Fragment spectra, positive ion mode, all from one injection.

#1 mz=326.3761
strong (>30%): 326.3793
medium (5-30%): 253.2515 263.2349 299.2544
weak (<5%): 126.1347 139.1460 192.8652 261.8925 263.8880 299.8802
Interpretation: Tentative composition C22H48N+. This scan alone may not settle the call. tR 5.5 min.

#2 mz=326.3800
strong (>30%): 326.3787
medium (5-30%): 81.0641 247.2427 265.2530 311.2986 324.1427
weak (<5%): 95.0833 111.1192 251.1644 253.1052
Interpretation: Tentative composition C22H48N+. This scan alone may not settle the call. tR 5.5 min.

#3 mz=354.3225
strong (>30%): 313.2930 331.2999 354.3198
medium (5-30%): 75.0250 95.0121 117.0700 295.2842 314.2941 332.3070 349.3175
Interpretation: Low-mass fragments fit 117.0700 C9H9+. No formula scored well. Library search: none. tR 5.3 min.

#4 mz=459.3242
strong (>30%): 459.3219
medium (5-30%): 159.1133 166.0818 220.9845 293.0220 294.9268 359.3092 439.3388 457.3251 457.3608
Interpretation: Tentative composition C30H44NaO2+. Another ion of the same compound would help confirm this. tR 5.7 min.

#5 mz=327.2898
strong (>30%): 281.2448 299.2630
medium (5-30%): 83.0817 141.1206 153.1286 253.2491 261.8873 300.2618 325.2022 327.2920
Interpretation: Tentative composition C20H39O3+. tR 5.5 min.

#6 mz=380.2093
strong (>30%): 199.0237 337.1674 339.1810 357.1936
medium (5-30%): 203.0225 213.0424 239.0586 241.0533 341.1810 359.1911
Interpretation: No formula scored well. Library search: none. tR 5.5 min.

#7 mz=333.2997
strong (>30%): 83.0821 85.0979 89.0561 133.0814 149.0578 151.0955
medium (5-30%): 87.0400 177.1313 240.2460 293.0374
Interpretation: Tentative composition C19H41O4+. This scan alone may not settle the call. tR 5.1 min.

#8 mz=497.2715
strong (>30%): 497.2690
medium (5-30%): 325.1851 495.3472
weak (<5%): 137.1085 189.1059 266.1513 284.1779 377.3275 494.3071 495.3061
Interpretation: Ion formula C24H42NaO9+; adduct and structure open. Another ion of the same compound would help confirm this. tR 5.0 min.

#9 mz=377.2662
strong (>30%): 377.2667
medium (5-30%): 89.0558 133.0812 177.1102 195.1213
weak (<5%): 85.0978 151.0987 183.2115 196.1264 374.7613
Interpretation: Tentative composition C23H37O4+. The call may need more than this one scan. tR 5.0 min.

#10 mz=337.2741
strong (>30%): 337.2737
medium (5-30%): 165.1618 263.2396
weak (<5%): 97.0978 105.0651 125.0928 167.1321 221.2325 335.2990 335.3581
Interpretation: Tentative composition C21H37O3+. tR 5.0 min.

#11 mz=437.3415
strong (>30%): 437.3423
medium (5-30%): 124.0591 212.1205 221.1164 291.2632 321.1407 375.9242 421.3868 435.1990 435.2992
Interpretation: Tentative composition C30H45O2+. This scan alone may not settle the call. tR 5.7 min.

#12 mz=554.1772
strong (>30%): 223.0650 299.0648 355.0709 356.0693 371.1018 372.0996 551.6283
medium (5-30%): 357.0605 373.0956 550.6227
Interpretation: No formula scored well. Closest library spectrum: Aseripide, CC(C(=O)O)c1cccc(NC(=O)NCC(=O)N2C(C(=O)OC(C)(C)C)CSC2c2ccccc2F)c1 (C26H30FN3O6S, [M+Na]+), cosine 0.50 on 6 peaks; too weak to name it. tR 5.4 min.

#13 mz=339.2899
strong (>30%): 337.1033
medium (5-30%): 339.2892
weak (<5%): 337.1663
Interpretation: Tentative composition C21H39O3+. Another ion of the same compound would help confirm this. Much of the strong signal is not assigned to this ion. tR 5.3 min.

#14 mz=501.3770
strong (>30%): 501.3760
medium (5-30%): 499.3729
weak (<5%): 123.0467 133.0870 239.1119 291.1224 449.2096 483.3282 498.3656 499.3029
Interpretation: Tentative composition C26H54NaO7+. Another ion of the same compound would help confirm this. tR 5.1 min.

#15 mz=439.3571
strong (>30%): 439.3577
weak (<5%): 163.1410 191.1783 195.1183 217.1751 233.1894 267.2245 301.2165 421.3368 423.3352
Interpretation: Ion formula C30H47O2+; adduct and structure open. This scan alone may not settle the call. tR 5.9 min.

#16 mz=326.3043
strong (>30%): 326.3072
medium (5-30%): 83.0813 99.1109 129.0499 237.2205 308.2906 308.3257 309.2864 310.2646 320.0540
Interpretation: Tentative composition C20H40NO2+. tR 5.1 min.

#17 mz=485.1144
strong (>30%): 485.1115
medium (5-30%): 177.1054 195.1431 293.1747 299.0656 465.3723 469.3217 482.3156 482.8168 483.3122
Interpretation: Tentative composition C23H21F3N2NaO3S+. Another ion of the same compound would help confirm this. tR 5.1 min.

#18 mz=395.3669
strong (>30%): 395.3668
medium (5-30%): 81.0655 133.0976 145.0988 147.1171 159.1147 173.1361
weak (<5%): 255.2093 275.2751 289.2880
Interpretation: Tentative composition C29H47+. tR 5.1 min.

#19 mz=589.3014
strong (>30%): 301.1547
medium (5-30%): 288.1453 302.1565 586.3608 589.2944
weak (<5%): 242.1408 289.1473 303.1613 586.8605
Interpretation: C33H41N4O6+; most likely C33H40N4O6 as [M+H]+. No structure assigned. tR 5.8 min.
Structure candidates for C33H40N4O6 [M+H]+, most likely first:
- CCC1=C(C)C(=Cc2[nH]c(Cc3[nH]c(C=C4NC(=O)C(CC)=C4C)c(C)c3CCC(=O)O)c(CCC(=O)O)c2C)NC1=O 25%
- CCC1=C(C)C(=Cc2[nH]c(Cc3[nH]c(C=C4NC(=O)C(C)=C4CC)c(C)c3CCC(=O)O)c(CCC(=O)O)c2C)NC1=O 20%
- CCC1=C(C)C(=O)N=C1Cc1[nH]c(Cc2[nH]c(CC3=NC(=O)C(C)=C3CC)c(C)c2CCC(=O)O)c(CCC(=O)O)c1C 6%
- CCC1=C(C)C(=O)NC1=Cc1[nH]c(Cc2[nH]c(CC3=NC(=O)C(C)=C3CC)c(CCC(=O)O)c2C)c(C)c1CCC(=O)O 4%
- none of these 45%

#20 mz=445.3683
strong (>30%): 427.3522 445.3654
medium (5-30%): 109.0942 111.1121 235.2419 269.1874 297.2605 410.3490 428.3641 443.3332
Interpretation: Tentative composition C29H49O3+. tR 5.7 min.

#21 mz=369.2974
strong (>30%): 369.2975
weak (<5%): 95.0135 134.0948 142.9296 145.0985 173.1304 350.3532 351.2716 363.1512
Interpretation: Tentative composition C22H41O4+. This scan alone may not settle the call. tR 5.2 min.

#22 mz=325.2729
strong (>30%): 279.2321 [C18H31O2+]
medium (5-30%): 109.0959 141.1250 153.1251 [C10H17O+] 167.1040 233.2290 251.2349 [C17H31O+] 261.2293 280.2383 325.2711 [C20H37O3+ (precursor)]
Interpretation: Tentative composition C20H37O3+. tR 5.4 min.

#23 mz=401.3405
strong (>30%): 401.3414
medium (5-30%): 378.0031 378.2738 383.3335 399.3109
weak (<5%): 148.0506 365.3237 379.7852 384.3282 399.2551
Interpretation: Tentative composition C27H45O2+. tR 5.8 min.

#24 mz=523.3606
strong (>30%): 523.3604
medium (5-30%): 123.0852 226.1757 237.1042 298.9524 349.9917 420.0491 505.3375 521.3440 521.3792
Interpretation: Tentative composition C28H52NaO7+. This scan alone may not settle the call. tR 5.5 min.

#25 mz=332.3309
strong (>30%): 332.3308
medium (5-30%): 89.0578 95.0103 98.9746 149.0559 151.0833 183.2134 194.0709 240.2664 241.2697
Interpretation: Tentative composition C23H42N+. tR 5.1 min.

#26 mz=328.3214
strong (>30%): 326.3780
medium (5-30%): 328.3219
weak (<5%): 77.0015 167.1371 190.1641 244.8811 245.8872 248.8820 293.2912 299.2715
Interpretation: Tentative composition C20H42NO2+. This scan alone may not settle the call. Much of the strong signal is not assigned to this ion. tR 5.6 min.

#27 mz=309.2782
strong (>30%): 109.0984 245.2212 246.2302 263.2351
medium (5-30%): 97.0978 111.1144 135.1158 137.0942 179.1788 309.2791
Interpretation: A weak lead: FA 18:2 ethyl ester, C20H36O2, [M+H]+. Much of the strong signal is not assigned to this ion. tR 5.3 min.

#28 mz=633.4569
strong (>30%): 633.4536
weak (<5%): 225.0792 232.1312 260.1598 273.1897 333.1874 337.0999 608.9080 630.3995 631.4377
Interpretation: Tentative composition C32H66NaO10+. Another ion of the same compound would help confirm this. tR 5.1 min.

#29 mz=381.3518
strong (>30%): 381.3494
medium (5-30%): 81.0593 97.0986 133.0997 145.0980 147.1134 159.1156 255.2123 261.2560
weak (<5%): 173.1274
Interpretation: Tentative composition C28H45+. tR 5.8 min.

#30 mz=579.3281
strong (>30%): 180.9906 [C4H6O6P+] 262.9948 319.0580 449.1906 [C20H34O9P+] 505.2574 [C24H42O9P+] 523.2740 579.3290 [C28H52O10P+ (precursor)]
medium (5-30%): 234.9980 [C7H8O7P+] 244.9811 [C8H6O7P+] 375.1237
Interpretation: Tentative composition C28H52O10P+. tR 5.3 min.

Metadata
Organism or sample type: Homo sapiens
Acquired on: maXis
Sample: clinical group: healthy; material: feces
Data set: DrugMetabolism
